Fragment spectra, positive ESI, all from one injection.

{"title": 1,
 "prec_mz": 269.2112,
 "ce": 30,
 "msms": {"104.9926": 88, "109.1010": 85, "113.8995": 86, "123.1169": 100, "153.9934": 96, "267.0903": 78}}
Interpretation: Composition C16H29O3+; not identified further. This scan alone may not settle the call. Some main peaks are unassigned, so the spectrum may be mixed. The spectrum may be mixed. RT 142 s.

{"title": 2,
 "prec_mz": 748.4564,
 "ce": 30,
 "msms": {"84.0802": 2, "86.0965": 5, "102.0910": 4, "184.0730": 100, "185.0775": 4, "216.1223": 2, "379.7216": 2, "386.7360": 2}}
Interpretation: Ranked ion formulas (unconfirmed): C48H62NO6+ 0.57. If C48H62NO6+: assigned ions: 102.0910 C5H12NO+, 86.0965 C5H12N+. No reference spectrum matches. RT 195 s.

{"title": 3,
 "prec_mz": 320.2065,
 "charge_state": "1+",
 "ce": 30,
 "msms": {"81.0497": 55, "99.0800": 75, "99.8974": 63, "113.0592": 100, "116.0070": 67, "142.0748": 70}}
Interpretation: Ion formula probably C15H30NO6+. This ion alone may not settle the call. Some main peaks are unassigned, so the spectrum may be mixed. RT 201 s.

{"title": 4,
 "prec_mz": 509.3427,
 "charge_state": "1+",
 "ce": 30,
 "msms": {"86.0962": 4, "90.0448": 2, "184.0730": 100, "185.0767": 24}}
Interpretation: Probably LPC 17:1, C25H50NO7P, as [M+H]+. What was isolated is the M+1 isotope of that ion. Estimated probability 0.77. RT 154 s.

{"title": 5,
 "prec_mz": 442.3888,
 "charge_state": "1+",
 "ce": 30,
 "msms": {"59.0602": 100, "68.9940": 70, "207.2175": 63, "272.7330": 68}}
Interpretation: Composition C26H52NO4+; not identified further. This scan alone may not settle the call. Some main peaks are unassigned, so the spectrum may be mixed. The spectrum may be mixed. RT 191 s.

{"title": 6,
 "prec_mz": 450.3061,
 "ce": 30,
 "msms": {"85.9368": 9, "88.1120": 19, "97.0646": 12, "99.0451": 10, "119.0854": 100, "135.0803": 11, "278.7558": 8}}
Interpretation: Ranked ion formulas (unconfirmed): C22H44NO8+ 0.70. If C22H44NO8+: fragment formulas: 135.0803 C9H11O+, 119.0854 C9H11+, 97.0646 C6H9O+. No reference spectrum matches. The spectrum may be mixed. RT 110 s.

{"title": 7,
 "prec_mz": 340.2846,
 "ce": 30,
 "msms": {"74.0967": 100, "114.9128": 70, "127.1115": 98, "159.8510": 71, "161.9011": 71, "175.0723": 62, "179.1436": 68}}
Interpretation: Composition C20H38NO3+; not identified further. Some main peaks are unassigned, so the spectrum may be mixed. The spectrum may be mixed. RT 119 s.

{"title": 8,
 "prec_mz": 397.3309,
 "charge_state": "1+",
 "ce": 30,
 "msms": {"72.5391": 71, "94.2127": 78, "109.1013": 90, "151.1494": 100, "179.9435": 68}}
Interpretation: Ion formula probably C24H45O4+. Some main peaks are unassigned, so the spectrum may be mixed. The spectrum may be mixed. RT 193 s.

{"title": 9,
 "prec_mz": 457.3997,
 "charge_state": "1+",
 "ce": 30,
 "msms": {"59.0602": [4, "C2H7N2+"], "60.0809": [8, "C3H10N+"], "82.0949": 3, "116.0700": [25, "C5H10NO2+"], "123.0418": 4, "128.0978": 4, "158.0803": [5, "C7H12NO3+"], "224.1684": 4, "380.3120": 8, "398.3258": [22, "C23H44NO4+"], "457.4013": [100, "precursor"]}}
Interpretation: Composition C26H53N2O4+; not identified further. This scan alone may not settle the call. Estimated probability 0.97. RT 175 s.

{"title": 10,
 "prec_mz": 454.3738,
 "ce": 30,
 "msms": {"57.0698": [72, "C4H9+"], "71.0854": [82, "C5H11+"], "85.1011": [100, "C6H13+"], "87.0424": 42, "88.1120": 85, "89.0597": [80, "C4H9O2+"], "102.9476": 37, "133.0858": [65, "C6H13O3+"], "134.0146": 38, "405.2771": 45, "431.9461": 37}}
Interpretation: Ion formula probably C23H52NO7+. Estimated probability 0.80. The spectrum may be mixed. RT 134 s.

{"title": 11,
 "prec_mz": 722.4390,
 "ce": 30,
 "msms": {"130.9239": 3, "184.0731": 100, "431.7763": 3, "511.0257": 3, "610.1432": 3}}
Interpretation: Ranked ion formulas (unconfirmed): C39H65NO9P+ 0.18. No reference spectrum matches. RT 197 s.

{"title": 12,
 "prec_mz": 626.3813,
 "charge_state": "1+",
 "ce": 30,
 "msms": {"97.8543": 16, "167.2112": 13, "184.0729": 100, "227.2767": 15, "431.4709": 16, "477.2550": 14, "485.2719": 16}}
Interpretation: Ion formula probably C30H59NO10P+. What was isolated is the M+2 isotope of that ion. Estimated probability 0.53. RT 191 s.

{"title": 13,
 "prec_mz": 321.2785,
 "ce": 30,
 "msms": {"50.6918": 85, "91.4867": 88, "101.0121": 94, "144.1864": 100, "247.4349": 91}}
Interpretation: Composition C21H37O2+; not identified further. This ion alone may not settle the call. Some main peaks are unassigned, so the spectrum may be mixed. RT 195 s.

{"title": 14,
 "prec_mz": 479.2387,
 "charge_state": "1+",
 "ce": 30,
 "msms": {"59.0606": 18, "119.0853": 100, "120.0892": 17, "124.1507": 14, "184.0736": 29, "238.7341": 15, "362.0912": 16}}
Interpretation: Fragments with one fitting formula: 119.0853 C9H11+, 59.0606 C2H7N2+. No confident formula. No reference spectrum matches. RT 101 s.

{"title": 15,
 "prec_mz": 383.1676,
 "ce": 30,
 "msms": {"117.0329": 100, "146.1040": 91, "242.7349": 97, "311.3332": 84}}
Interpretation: Composition C17H28NaO8+; not identified further. This ion alone may not settle the call. The spectrum may be mixed. RT 182 s.

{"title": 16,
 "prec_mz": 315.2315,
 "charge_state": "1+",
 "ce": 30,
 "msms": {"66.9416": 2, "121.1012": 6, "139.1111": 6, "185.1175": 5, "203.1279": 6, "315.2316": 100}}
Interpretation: Ion formula probably C21H31O2+. RT 224 s.

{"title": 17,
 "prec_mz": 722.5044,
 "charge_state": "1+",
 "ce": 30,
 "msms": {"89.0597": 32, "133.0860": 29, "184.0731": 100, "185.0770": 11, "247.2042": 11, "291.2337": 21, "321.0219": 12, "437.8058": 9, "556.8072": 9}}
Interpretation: Fragments with one fitting formula: 133.0860 C6H13O3+, 89.0597 C4H9O2+. Commonly read as 133.0860 (polyethylene glycol unit), 89.0597 (polyethylene glycol unit), though other structures fit. No confident formula. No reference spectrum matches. RT 153 s.

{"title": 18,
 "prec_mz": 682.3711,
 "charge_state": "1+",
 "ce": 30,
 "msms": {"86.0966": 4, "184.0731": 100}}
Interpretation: Ranked ion formulas (unconfirmed): C35H57NO10P+ 0.69. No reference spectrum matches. RT 128 s.

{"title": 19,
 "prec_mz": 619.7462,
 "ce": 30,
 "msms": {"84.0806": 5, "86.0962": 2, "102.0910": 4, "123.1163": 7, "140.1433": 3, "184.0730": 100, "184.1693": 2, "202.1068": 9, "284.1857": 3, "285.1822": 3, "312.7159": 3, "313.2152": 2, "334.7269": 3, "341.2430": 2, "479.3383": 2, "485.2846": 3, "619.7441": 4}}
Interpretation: Fragments with one fitting formula: 123.1163 C9H15+, 84.0806 C5H10N+. No confident formula. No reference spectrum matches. The spectrum may be mixed. RT 221 s.

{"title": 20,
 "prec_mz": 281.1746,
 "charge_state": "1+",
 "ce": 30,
 "msms": {"83.0489": [21, "C5H7O+"], "104.9921": 100, "111.0803": [30, "C7H11O+"], "121.1015": [24, "C9H13+"], "123.0808": [29, "C8H11O+"], "123.1166": [29, "C9H15+"], "137.1323": [24, "C10H17+"], "193.0586": 18, "249.9442": 20}}
Interpretation: Ion formula probably C16H25O4+. Estimated probability 0.65. The spectrum may be mixed. RT 109 s.

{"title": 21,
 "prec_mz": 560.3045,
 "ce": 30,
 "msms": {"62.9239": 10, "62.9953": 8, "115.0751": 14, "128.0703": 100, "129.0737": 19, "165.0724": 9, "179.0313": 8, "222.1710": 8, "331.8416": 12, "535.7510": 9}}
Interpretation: Fragments with one fitting formula: 128.0703 C6H10NO2+, 115.0751 C6H11O2+. No confident formula. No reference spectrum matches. RT 94 s.

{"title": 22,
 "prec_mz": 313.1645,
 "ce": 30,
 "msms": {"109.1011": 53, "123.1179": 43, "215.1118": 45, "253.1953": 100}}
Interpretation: Ion formula probably C16H25O6+. This ion alone may not settle the call. Some main peaks are unassigned, so the spectrum may be mixed. The spectrum may be mixed. RT 151 s.

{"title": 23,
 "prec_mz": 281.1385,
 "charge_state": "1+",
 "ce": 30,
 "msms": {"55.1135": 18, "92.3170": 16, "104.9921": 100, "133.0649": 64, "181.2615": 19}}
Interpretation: Ion formula probably C15H21O5+. This scan alone may not settle the call. Some main peaks are unassigned, so the spectrum may be mixed. The spectrum may be mixed. RT 96 s.

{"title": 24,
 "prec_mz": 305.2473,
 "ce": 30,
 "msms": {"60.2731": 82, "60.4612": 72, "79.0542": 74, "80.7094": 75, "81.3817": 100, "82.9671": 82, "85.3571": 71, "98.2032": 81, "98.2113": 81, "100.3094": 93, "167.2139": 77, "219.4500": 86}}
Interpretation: Ion formula probably C20H33O2+. Some main peaks are unassigned, so the spectrum may be mixed. RT 195 s.

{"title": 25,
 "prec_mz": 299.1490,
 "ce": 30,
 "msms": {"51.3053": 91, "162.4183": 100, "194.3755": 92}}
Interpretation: Ion formula probably C15H23O6+. This ion alone may not settle the call. Some main peaks are unassigned, so the spectrum may be mixed. The spectrum may be mixed. RT 86 s.

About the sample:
Organism: Caenorhabditis elegans
MS platform: Thermo Orbitrap ID-X Tribrid
Study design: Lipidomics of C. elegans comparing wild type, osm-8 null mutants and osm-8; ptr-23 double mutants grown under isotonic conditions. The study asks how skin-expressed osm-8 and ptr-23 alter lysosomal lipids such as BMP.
This injection: medium: NGM plates with OP50, 51 mM NaCl; material: whole worms (day 1 adults); time: day 1 adult; genotype: osm-8(dr170) ptr-23(dr180) double mutant; method: positive mode lipidomics, C18
Data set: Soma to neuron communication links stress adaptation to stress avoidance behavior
